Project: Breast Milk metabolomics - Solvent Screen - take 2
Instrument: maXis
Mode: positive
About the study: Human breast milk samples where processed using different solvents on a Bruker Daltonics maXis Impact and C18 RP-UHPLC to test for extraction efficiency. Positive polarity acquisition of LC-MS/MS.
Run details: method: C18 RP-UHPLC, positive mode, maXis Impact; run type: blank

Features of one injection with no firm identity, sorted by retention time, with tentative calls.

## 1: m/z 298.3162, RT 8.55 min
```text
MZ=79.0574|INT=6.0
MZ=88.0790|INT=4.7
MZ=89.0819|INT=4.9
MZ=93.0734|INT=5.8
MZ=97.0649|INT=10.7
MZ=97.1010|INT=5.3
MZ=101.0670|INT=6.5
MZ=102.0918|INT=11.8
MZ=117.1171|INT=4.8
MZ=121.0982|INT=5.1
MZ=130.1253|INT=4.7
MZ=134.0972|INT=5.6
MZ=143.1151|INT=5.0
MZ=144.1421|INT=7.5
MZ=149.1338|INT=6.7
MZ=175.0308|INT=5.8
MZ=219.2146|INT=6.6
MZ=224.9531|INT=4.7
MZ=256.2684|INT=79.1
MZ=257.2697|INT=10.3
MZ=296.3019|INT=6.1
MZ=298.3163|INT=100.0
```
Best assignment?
Losses from the precursor: C3H6 to 256.2684. Low-mass fragments fit 97.1010 C7H13+.

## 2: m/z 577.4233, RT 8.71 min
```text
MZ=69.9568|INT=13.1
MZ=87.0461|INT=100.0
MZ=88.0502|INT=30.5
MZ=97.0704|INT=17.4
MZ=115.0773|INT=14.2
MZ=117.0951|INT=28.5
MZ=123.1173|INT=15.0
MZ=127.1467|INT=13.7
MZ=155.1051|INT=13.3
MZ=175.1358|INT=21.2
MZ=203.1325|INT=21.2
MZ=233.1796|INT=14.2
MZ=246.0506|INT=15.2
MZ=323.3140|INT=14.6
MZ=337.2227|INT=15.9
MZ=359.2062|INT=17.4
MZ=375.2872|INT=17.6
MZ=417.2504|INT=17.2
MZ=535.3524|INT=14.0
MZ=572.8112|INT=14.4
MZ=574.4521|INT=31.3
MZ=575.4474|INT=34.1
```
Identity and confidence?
Low-mass fragments fit 127.1467 C9H19+, 123.1173 C9H15+.

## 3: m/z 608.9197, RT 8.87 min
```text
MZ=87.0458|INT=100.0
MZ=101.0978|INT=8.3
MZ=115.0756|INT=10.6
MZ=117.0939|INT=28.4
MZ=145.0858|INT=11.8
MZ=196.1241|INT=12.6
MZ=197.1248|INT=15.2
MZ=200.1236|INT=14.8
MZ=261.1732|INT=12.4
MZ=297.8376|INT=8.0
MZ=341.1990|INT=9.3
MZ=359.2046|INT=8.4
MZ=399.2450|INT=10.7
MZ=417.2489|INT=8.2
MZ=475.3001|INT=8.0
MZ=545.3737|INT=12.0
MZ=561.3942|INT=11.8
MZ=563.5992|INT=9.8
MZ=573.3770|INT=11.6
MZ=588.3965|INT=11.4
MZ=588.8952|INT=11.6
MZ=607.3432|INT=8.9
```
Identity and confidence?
Low-mass fragments fit 101.0978 C6H13O+, 87.0458 C4H7O2+.

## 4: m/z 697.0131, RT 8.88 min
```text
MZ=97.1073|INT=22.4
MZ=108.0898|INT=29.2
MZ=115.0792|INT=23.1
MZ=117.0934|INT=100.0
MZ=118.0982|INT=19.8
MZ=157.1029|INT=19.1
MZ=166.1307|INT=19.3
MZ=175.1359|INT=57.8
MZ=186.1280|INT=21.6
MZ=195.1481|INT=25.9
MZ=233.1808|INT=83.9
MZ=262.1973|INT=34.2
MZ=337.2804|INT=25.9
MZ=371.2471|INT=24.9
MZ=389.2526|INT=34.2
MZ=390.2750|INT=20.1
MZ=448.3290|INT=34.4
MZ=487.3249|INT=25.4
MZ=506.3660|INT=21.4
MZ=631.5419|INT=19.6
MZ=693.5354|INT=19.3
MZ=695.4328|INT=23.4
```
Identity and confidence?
Not annotated.

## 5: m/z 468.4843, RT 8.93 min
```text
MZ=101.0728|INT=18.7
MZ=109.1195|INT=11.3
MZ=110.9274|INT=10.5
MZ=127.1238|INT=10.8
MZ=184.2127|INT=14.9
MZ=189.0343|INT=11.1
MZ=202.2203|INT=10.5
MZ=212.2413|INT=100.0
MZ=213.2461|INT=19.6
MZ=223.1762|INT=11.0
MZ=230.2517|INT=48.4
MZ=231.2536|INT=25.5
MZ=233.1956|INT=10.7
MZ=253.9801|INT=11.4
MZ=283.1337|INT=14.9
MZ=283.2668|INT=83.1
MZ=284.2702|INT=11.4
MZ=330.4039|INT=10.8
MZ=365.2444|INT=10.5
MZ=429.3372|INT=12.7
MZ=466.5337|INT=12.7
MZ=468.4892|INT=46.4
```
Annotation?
Low-mass fragments fit 127.1238 C7H15N2+.

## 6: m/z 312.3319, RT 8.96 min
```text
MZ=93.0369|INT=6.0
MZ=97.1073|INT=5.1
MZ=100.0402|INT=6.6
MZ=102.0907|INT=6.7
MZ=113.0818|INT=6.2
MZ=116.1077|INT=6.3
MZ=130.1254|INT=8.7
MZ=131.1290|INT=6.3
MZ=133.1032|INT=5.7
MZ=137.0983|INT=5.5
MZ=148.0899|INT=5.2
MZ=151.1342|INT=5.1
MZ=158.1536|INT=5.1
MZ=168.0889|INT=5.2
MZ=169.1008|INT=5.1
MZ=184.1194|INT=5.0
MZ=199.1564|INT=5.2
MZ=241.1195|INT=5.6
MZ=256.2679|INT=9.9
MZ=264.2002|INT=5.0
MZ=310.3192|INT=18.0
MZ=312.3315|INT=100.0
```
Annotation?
Losses from the precursor: C4H8 to 256.2679. Low-mass fragments fit 100.0402 C4H6NO2+.

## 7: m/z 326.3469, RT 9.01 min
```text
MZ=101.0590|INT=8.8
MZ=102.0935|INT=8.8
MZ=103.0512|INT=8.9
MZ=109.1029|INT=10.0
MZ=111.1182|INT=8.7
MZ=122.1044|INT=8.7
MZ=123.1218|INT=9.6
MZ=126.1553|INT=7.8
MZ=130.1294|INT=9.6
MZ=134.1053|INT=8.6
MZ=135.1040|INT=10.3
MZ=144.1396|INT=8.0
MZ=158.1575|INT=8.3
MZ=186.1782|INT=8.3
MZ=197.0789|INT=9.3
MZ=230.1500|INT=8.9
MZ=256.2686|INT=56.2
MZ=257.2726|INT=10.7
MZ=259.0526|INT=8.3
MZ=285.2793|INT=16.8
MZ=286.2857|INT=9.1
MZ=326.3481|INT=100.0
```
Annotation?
Low-mass fragments fit 111.1182 C8H15+, 109.1029 C8H13+.

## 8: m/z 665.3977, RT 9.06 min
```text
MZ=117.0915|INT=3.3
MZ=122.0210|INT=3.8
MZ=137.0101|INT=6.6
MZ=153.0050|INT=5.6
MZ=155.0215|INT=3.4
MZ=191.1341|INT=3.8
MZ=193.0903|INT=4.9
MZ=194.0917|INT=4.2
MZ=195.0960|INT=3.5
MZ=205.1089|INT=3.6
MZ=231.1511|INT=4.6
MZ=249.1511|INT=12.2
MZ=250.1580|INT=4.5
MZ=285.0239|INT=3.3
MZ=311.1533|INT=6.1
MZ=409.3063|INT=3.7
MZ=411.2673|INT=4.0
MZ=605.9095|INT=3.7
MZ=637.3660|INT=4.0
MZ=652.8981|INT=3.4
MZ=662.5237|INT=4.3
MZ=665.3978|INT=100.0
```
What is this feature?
Losses from the precursor: C2H4 to 637.3660.
